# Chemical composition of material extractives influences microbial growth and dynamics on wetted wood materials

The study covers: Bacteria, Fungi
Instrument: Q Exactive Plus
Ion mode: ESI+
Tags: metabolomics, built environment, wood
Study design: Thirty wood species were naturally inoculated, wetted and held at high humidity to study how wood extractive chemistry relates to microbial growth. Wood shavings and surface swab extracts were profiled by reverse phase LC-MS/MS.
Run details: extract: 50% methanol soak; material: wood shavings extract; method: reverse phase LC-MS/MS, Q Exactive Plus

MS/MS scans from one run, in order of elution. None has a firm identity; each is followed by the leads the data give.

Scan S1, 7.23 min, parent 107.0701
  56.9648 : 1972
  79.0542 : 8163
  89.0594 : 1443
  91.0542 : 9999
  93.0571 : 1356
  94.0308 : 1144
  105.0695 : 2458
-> Neutral losses: H2O to 89.0594. Ion formula C4H11O3+; adduct and structure open. Some main peaks are unassigned, so the spectrum may be mixed.

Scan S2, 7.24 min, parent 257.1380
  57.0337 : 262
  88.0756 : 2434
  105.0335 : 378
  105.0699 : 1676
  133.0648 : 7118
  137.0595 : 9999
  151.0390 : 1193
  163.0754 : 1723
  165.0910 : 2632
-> [M+H]+ of C13H20O5; best candidate, uncertain: 2-[4-(3-Hydroxypropyl)-2-methoxyphenoxy]-1,3-propanediol, COc1cc(CCCO)ccc1OC(CO)CO.
Structure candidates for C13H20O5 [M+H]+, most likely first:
63% 2-[4-(3-Hydroxypropyl)-2-methoxyphenoxy]-1,3-propanediol, COc1cc(CCCO)ccc1OC(CO)CO
37% something else

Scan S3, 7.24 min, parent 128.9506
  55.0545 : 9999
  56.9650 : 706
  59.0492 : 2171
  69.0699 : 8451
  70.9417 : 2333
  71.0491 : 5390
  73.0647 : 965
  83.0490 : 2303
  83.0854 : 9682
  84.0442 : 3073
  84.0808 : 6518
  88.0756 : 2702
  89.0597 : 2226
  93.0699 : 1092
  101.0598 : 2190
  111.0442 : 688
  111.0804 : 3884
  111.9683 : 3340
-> Not annotated.

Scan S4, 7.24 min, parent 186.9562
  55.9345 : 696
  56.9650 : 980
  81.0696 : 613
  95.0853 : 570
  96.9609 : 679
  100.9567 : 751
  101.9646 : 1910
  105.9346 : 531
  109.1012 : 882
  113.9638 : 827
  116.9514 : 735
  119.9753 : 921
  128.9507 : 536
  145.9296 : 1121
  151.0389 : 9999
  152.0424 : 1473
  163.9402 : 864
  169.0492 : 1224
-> Reads as iron adduct ion (FeC4H5NO4+).

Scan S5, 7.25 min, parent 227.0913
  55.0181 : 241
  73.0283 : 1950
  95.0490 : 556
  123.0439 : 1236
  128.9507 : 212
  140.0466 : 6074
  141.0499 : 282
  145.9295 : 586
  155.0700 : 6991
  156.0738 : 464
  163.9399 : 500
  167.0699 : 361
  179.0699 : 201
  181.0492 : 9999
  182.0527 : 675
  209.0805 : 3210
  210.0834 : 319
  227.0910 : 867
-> Neutral losses: H2O to 209.0805, C2H6O to 181.0492. Main product ions: 181.0492 C9H9O4+, 155.0700 C8H11O3+. Likely COc1cc(C(=O)CCO)cc(OC)c1O (C11H14O5, [M+H]+). Class: Organooxygen compounds.
Structure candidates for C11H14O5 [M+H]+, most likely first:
73% COc1cc(C(=O)CCO)cc(OC)c1O
27% something else

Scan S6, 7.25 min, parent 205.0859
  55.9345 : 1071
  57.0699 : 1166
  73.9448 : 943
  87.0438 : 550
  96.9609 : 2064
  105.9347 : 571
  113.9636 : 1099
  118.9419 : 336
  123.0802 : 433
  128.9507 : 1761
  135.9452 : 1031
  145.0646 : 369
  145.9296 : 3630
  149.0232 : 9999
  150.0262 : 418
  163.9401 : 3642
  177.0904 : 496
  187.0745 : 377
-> Neutral losses: C4H8 to 149.0232. [M+H-H2O]+ of C12H14O4; best candidate, uncertain: Monobutyl phthalate, CCCCOC(=O)c1ccccc1C(=O)O. Some main peaks are unassigned, so the spectrum may be mixed.

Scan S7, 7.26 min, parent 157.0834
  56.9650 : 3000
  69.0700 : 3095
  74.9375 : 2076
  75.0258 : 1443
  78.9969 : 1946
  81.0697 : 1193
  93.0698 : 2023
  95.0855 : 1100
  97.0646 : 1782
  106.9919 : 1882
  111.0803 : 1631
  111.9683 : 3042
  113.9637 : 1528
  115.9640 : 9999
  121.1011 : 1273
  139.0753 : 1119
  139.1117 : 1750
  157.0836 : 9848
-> Best ion formula, uncertain: C6H14NaO3+. Another ion of the same compound would help confirm this. Some main peaks are unassigned, so the spectrum may be mixed.

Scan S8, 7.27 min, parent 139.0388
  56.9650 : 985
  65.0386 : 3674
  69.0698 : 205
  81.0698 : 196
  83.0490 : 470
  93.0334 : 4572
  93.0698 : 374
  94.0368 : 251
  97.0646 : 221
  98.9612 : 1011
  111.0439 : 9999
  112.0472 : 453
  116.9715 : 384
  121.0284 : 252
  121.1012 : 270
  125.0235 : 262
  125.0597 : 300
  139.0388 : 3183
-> Neutral losses: CO to 111.0439, CH2O2 to 93.0334, C2H2O3 to 65.0386. [M+H]+ of C7H6O3; a weak lead is 3,4-Dihydroxybenzaldehyde, O=Cc1ccc(O)c(O)c1 or something close to it.
Structure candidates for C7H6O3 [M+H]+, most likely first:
30% 3,4-Dihydroxybenzaldehyde, O=Cc1ccc(O)c(O)c1
6% 2,3-Dihydroxybenzaldehyde, O=Cc1cccc(O)c1O
4% 2,5-Dihydroxybenzaldehyde, O=Cc1cc(O)ccc1O
60% something else

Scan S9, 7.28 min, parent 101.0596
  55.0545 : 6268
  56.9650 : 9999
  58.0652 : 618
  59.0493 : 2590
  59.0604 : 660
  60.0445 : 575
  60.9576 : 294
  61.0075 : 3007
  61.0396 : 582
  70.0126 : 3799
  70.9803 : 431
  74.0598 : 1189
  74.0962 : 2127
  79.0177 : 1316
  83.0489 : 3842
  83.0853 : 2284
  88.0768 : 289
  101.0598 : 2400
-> Neutral losses: H2O to 83.0489, C2H2O to 59.0493, CH2O2 to 55.0545. Ion C5H9O2+, likely [M+H]+ of C5H8O2; structure open.

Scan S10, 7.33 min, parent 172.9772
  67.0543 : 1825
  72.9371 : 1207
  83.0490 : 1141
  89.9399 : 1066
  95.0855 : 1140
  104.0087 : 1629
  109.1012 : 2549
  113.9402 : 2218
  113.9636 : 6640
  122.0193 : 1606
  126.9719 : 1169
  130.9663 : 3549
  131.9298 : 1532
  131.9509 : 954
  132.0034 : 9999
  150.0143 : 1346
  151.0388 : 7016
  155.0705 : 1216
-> Reads as inorganic or metal-containing ion.

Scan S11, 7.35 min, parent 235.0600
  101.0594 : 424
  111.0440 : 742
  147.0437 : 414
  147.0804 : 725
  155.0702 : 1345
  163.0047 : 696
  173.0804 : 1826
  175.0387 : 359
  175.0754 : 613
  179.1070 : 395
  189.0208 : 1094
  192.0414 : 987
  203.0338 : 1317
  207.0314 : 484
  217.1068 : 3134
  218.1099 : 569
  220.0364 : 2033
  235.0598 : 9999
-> Neutral losses: CH4O to 203.0338, C2H4O2 to 175.0387. Ion C12H11O5+, likely [M+H]+ of C12H10O5; structure open.

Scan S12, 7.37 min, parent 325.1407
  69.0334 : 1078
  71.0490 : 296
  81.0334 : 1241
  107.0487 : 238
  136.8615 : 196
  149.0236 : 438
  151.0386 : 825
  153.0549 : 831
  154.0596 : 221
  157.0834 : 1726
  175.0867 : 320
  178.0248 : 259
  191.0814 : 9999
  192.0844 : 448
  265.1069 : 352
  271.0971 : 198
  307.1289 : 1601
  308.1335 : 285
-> Neutral losses: H2O to 307.1289. Likely Quinoxalinedione + 2Methyl +, Cc1cc2[nH]c(=O)c(=O)n(CC(O)C(O)C(O)CO)c2cc1C (C15H20N2O6, [M+H]+). Class: Diazanaphthalenes.
Structure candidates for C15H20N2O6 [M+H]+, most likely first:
80% Quinoxalinedione + 2Methyl +, Cc1cc2[nH]c(=O)c(=O)n(CC(O)C(O)C(O)CO)c2cc1C
20% something else

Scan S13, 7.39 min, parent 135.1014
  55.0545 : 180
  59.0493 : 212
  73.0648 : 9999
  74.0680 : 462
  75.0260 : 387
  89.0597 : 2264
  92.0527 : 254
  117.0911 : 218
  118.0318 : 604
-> Neutral losses: C2H6O to 89.0597. Likely 2-(2-Ethoxyethoxy)ethanol, CCOCCOCCO (C6H14O3, [M+H]+).
Structure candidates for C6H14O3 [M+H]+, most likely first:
80% 2-(2-Ethoxyethoxy)ethanol, CCOCCOCCO
20% something else

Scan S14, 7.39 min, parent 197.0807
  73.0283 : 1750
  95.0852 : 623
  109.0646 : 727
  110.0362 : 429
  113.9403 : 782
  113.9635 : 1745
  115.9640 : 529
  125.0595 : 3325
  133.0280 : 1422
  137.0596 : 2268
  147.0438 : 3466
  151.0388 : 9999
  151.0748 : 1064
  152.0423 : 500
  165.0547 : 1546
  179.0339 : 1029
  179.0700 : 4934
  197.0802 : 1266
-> Neutral losses: H2O to 179.0700, CH4O to 165.0547, C2H6O to 151.0388, C2H4O2 to 137.0596. [M+H]+ of C10H12O4; best candidate, uncertain: beta-Hydroxypropiovanillone, COc1cc(C(=O)CCO)ccc1O.
Structure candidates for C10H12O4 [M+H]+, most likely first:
62% beta-Hydroxypropiovanillone, COc1cc(C(=O)CCO)ccc1O
3% 2,4'-dihydroxy-3'-methoxypropiophenone, COc1cc(C(=O)C(C)O)ccc1O
35% something else

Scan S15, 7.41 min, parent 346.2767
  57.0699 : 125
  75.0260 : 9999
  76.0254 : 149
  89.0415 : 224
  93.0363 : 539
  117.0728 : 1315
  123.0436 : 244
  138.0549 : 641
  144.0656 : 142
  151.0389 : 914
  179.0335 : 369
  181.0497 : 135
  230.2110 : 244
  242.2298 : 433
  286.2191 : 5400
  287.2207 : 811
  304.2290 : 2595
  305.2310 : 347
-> Neutral losses: C3H6 to 304.2290. Candidate ion formulas, none certain: C19H40NO2S+ 0.19.

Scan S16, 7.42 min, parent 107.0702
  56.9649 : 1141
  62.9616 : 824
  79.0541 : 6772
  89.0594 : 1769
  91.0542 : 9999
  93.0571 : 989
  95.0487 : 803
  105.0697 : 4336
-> Neutral losses: H2O to 89.0594. Ion formula C4H11O3+; adduct and structure open. Some main peaks are unassigned, so the spectrum may be mixed.

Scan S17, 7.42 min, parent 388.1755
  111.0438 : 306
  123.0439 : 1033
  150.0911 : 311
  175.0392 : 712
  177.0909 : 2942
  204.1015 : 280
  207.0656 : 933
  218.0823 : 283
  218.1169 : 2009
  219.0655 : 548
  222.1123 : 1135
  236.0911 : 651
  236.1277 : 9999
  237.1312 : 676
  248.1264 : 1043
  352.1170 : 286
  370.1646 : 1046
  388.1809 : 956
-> Neutral losses: H2O to 370.1646. Ion C21H26NO6+, likely [M+H]+ of C21H25NO6; structure open.

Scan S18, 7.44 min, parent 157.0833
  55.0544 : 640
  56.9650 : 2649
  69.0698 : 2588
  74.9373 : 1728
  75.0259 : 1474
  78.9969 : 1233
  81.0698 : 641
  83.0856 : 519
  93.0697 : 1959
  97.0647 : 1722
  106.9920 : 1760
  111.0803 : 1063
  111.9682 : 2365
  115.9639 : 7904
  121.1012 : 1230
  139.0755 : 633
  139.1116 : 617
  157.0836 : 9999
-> Best ion formula, uncertain: C6H14NaO3+. Another ion of the same compound would help confirm this. Some main peaks are unassigned, so the spectrum may be mixed.

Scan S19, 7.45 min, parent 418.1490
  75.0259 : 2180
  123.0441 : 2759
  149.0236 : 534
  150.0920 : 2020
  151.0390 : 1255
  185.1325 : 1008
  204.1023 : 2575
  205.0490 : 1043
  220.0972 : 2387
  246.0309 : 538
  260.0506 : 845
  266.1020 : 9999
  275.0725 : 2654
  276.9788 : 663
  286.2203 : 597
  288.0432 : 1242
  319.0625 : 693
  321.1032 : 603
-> Ion C21H24NO8+, likely [M+H]+ of C21H23NO8; structure open. Class: Flavonoids. This scan alone may not settle the call.
Structure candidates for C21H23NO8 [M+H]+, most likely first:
14% O=C(O)C1CCCN1Cc1c(O)cc(O)c2c1OC(c1ccc(O)c(O)c1)C(O)C2 (in silico)
86% something else

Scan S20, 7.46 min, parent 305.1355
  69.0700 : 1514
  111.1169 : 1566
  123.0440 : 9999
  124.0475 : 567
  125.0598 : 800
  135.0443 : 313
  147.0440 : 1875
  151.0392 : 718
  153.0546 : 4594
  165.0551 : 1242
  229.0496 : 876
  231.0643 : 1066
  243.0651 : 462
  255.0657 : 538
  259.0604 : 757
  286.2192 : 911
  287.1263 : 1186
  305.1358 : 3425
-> Neutral losses: H2O to 287.1263. Best ion formula, uncertain: C15H22NaO5+. This scan alone may not settle the call.

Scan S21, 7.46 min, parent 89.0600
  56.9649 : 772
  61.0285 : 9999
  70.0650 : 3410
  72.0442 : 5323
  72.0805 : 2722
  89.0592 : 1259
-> Neutral losses: C2H4 to 61.0285. Fragments with one fitting formula: 61.0285 C2H5O2+.

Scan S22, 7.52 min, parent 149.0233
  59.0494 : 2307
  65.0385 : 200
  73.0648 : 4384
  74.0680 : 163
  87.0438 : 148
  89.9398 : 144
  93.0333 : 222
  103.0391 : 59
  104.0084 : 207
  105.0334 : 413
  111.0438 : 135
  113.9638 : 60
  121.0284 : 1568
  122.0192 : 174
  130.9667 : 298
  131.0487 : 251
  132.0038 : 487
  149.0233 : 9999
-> Neutral losses: CO to 121.0284. Best ion formula, uncertain: C8H5O3+. This scan alone may not settle the call.

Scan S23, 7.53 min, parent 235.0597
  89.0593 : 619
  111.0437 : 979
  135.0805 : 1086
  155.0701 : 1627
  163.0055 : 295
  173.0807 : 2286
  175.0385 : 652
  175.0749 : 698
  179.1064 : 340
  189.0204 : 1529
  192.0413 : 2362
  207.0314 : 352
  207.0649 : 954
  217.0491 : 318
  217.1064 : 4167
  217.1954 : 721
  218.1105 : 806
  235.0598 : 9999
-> Neutral losses: CO to 207.0649, C2H4O2 to 175.0385. Ion C12H11O5+, likely [M+H]+ of C12H10O5; structure open.

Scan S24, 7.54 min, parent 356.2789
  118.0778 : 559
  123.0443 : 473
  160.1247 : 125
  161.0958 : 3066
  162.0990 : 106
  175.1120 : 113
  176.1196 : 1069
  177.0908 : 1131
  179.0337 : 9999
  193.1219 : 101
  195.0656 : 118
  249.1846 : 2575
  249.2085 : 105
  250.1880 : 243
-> Best ion formula, uncertain: C20H38NO4+. This scan alone may not settle the call.

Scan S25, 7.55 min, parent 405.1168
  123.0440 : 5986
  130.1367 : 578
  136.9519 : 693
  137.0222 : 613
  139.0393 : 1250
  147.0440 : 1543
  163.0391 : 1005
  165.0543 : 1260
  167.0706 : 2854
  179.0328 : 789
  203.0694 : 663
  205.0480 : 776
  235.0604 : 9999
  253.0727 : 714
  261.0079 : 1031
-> Assigned ions: 235.0604 C12H11O5+, 167.0706 C9H11O3+, 147.0440 C9H7O2+, 123.0440 C7H7O2+. Best ion formula, uncertain: C20H21O9+.
Structure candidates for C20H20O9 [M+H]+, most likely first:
5% Oc1ccc(C2Oc3cc4c(c(O)c3CC2O)CC2(OCC(O)C2O)O4)cc1O
5% Oc1ccc(C2Oc3c(c(O)cc4c3CC3(OCC(O)C3O)O4)CC2O)cc1O
90% something else
